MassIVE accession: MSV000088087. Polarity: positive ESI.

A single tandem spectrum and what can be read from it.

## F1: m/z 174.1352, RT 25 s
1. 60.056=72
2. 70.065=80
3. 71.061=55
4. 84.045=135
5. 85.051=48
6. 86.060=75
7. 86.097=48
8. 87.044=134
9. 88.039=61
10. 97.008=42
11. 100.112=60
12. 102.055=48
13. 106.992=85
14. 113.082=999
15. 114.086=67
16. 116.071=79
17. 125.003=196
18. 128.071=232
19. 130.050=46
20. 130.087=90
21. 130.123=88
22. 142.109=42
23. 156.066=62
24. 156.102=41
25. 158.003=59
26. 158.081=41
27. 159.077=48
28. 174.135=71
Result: Best ion formula, uncertain: C6H16N5O+. This spectrum alone may not be enough to confirm it.
Annotated peaks: 70.065 = C4H8N+; 71.061 = C3H7N2+; 84.045 = C4H6NO+ (C2H10N4 lost); 86.060 = C4H8NO+ (C2H8N4 lost); 113.082 = C4H9N4+ (C2H7NO lost); 142.109 = C5H12N5+ (CH4O lost); 174.135 = C6H16N5O+ (precursor)
